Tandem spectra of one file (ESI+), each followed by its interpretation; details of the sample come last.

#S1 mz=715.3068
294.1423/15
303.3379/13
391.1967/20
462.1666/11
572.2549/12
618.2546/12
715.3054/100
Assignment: C35H44N6NaO9+; most likely C35H44N6O9 as [M+Na]+. No structure assigned. RT = 435 s.
Peaks: 715.3054 = precursor; 618.2546 = C30H37N5NaO8+ loss of C5H7NO; 572.2549 = C34H32N6O3+•; 462.1666 = C25H24N3O6+
Ranked candidates for C35H44N6O9 [M+Na]+: CC1NC(=O)C(C)N(C)C(=O)C2CCCN2C(=O)C(NC(=O)C(Cc2ccccc2)NC(=O)C=CC=CC=O)COC(=O)C2CCCN2C1=O (in silico): 0.16; none of these: 0.84

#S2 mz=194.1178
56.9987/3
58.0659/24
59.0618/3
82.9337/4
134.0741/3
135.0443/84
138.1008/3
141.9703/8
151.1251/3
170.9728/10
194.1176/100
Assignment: C11H16NO2+; most likely C11H15NO2 as [M+H]+. No structure assigned. A better scan would help confirm this. RT = 439 s.
Peaks: 194.1176 = precursor; 135.0443 = C8H7O2+ loss of C3H9N; 58.0659 = C3H8N+ loss of C8H8O2
Ranked candidates for C11H15NO2 [M+H]+: 1,3-Benzodioxolylbutanamine, CCC(N)Cc1ccc2c(c1)OCO2: 0.24; none of these: 0.76

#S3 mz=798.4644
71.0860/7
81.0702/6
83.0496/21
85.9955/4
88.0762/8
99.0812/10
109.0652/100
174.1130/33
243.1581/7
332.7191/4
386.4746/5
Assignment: Tentatively CCC(=O)OC1CC(=O)OC(C)CC=CC=CC(O)C(C)CC(CC=O)C(OC2OC(C)C(OC3CC(C)(O)C(OC(=O)CC)C(C)O3)C(N(C)C)C2O)C1C or a related isomer (C41H67NO14, [M+H]+). RT = 440 s.
Peaks: 174.1130 = C8H16NO3+; 109.0652 = C7H9O+; 99.0812 = C6H11O+; 88.0762 = C4H10NO+; 83.0496 = C5H7O+; 81.0702 = C6H9+; 71.0860 = C5H11+

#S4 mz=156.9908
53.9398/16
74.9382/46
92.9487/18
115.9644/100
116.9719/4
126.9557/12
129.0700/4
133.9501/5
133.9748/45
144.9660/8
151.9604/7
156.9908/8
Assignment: Reads as inorganic or metal-containing ion. RT = 444 s

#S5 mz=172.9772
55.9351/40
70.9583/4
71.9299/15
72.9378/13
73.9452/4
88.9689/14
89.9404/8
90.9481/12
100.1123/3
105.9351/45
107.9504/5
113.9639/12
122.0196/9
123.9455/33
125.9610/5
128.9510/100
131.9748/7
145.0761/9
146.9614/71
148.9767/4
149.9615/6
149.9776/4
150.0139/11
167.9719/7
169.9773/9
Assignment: Reads as inorganic or metal-containing ion. RT = 446 s

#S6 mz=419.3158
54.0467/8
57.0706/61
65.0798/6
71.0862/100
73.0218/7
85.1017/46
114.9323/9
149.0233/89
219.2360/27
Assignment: C26H43O4+; most likely C26H42O4 as [M+H]+. No structure assigned. Likely class: Benzene and substituted derivatives. RT = 448 s.
Peaks: 149.0233 = C8H5O3+; 85.1017 = C6H13+; 71.0862 = C5H11+; 57.0706 = C4H9+
Ranked candidates for C26H42O4 [M+H]+: Diisononyl phthalate, CC(C)CCCCCCOC(=O)c1ccccc1C(=O)OCCCCCCC(C)C: 0.30; Bis(3,5,5-trimethylhexyl) phthalate, CC(CCOC(=O)c1ccccc1C(=O)OCCC(C)CC(C)(C)C)CC(C)(C)C: 0.05; bis(2,4-dimethylheptyl) benzene-1,2-dicarboxylate, CCCC(C)CC(C)COC(=O)c1ccccc1C(=O)OCC(C)CC(C)CCC: 0.03; none of these: 0.62

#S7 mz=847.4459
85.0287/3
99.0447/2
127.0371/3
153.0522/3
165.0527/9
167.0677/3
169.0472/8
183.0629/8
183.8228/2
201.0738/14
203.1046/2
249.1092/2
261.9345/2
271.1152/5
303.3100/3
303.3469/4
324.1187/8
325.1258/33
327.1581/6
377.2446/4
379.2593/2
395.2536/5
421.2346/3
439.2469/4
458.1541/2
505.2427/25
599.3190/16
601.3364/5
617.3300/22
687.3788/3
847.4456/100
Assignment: Tentatively CCC1C=C(C)C(O)CC=CC=C(COC2OC(C)C(O)C(O)C2OC)C(=O)OC(C(C)O)CC=C(C)C=C(C)C1OC1OC(C)(C)C(OC(=O)C(C)C)C(O)C1O or a related isomer (C43H68O15, [M+Na]+). Likely class: Organooxygen compounds. RT = 450 s.
Peaks: 847.4456 = precursor; 617.3300 = C32H50NaO10+; 599.3190 = C32H48NaO9+; 439.2469 = C25H36NaO5+; 421.2346 = C25H34NaO4+; 377.2446 = C24H34NaO2+; 327.1581 = C18H24NaO4+; 325.1258 = C14H22NaO7+; 324.1187 = C14H21NaO7+•; 271.1152 = C11H20NaO6+; 249.1092 = C12H18NaO4+; 203.1046 = C11H16NaO2+; 201.0738 = C7H14NaO5+; 183.0629 = C7H12NaO4+; 169.0472 = C6H10NaO4+; 167.0677 = C7H12NaO3+; 165.0527 = C7H10NaO3+; 153.0522 = C6H10NaO3+; 127.0371 = C4H8NaO3+; 99.0447 = C5H7O2+; 85.0287 = C4H5O2+
Ranked candidates for C43H68O15 [M+Na]+: CCC1C=C(C)C(O)CC=CC=C(COC2OC(C)C(O)C(O)C2OC)C(=O)OC(C(C)O)CC=C(C)C=C(C)C1OC1OC(C)(C)C(OC(=O)C(C)C)C(O)C1O: 0.55; none of these: 0.45

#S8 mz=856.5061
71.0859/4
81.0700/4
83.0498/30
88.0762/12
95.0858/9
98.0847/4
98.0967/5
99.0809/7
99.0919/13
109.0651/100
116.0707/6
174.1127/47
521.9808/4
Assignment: Tentatively CCCC(=O)OC1CC(=O)OC(C)CC=CC=CC(O)C(C)CC(CC=O)C(OC2OC(C)C(OC3CC(C)(O)C(OC(=O)CC(C)C)C(C)O3)C(N(C)C)C2O)C1OC or a related isomer (C44H73NO15, [M+H]+). Likely class: Carboxylic acids and derivatives. RT = 451 s.
Peaks: 174.1127 = C8H16NO3+; 116.0707 = C5H10NO2+; 109.0651 = C7H9O+; 99.0809 = C6H11O+; 98.0967 = C6H12N+; 95.0858 = C7H11+; 88.0762 = C4H10NO+; 83.0498 = C5H7O+; 81.0700 = C6H9+; 71.0859 = C5H11+

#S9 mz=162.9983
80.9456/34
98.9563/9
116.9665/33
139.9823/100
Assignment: Reads as inorganic or metal-containing ion. RT = 451 s

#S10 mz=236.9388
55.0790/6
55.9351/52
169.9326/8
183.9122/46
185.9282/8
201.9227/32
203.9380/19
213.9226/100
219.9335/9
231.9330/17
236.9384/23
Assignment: Reads as inorganic or metal-containing ion. RT = 453 s

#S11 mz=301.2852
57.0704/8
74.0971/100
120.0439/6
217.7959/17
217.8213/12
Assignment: Tentative composition C17H37N2O2+. A better scan would help confirm this. RT = 454 s.
Peaks: 74.0971 = C4H12N+; 57.0704 = C4H9+

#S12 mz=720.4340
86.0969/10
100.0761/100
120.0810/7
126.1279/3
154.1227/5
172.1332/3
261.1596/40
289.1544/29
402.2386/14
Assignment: Likely Carfilzomib, CC(C)CC(NC(=O)C(CCc1ccccc1)NC(=O)CN1CCOCC1)C(=O)NC(Cc1ccccc1)C(=O)NC(CC(C)C)C(=O)C1(C)CO1 or a close isomer (C40H57N5O7, [M+H]+). Likely class: Polypeptides. RT = 455 s.
Peaks: 402.2386 = C22H32N3O4+; 289.1544 = C16H21N2O3+; 261.1596 = C15H21N2O2+; 154.1227 = C9H16NO+; 120.0810 = C8H10N+; 100.0761 = C5H10NO+; 86.0969 = C5H12N+
Ranked candidates for C40H57N5O7 [M+H]+: Carfilzomib, CC(C)CC(NC(=O)C(CCc1ccccc1)NC(=O)CN1CCOCC1)C(=O)NC(Cc1ccccc1)C(=O)NC(CC(C)C)C(=O)C1(C)CO1: 0.80; none of these: 0.20

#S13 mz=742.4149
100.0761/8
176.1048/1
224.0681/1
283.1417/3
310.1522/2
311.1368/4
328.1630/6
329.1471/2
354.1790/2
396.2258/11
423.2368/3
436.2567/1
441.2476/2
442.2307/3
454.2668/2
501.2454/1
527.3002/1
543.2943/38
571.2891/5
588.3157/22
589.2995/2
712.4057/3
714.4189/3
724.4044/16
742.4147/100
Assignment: Likely Carfilzomib, CC(C)CC(NC(=O)C(CCc1ccccc1)NC(=O)CN1CCOCC1)C(=O)NC(Cc1ccccc1)C(=O)NC(CC(C)C)C(=O)C1(C)CO1 or a close isomer (C40H57N5O7, [M+Na]+). Likely class: Polypeptides. RT = 457 s.
Peaks: 742.4147 = precursor; 724.4044 = C40H55N5NaO6+ loss of H2O; 712.4057 = C39H55N5NaO6+ loss of CH2O; 589.2995 = C31H42N4NaO6+ loss of C9H15NO; 588.3157 = C31H43N5NaO5+ loss of C9H14O2; 571.2891 = C31H40N4NaO5+ loss of C9H17NO2; 543.2943 = C30H40N4NaO4+ loss of C10H17NO3; 454.2668 = C21H36N5O6+; 441.2476 = C22H34N4NaO4+; 354.1790 = C18H25N3NaO3+; 311.1368 = C16H20N2NaO3+; 283.1417 = C15H20N2NaO2+; 100.0761 = C5H10NO+
Ranked candidates for C40H57N5O7 [M+Na]+: Carfilzomib, CC(C)CC(NC(=O)C(CCc1ccccc1)NC(=O)CN1CCOCC1)C(=O)NC(Cc1ccccc1)C(=O)NC(CC(C)C)C(=O)C1(C)CO1: 0.75; none of these: 0.25

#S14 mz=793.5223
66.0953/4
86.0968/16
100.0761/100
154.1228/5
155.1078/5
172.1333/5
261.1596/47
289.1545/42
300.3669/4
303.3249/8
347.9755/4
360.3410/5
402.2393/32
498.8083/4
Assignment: Tentative composition C44H69N6O7+. RT = 457 s.
Peaks: 402.2393 = C22H32N3O4+; 289.1545 = C16H21N2O3+; 261.1596 = C15H21N2O2+; 172.1333 = C9H18NO2+; 155.1078 = C9H15O2+; 154.1228 = C9H16NO+; 100.0761 = C5H10NO+; 86.0968 = C5H12N+

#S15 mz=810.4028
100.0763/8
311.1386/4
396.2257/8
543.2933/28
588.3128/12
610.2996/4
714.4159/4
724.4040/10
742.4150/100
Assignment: Neutral losses: C3H2O3 to 724.4040. Fragments with one fitting formula: 100.0763 C5H10NO+. RT = 457 s

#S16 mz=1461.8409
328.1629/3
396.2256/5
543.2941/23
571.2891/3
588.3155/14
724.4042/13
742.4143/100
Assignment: Tentative composition C80H114N10NaO14+. Some main peaks are unassigned, so the spectrum may be mixed. RT = 458 s

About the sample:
Mass spectrometer: Q Exactive HF
Preparation in this study: Commercial natural product pool at 5 ug/mL; Q Exactive HF LC-MS/MS in DDA mode with varied acquisition parameters.
Dose: 5 ug/mL
Material: commercial natural products pool
Method: DDA, monoisotopic selection off
Project: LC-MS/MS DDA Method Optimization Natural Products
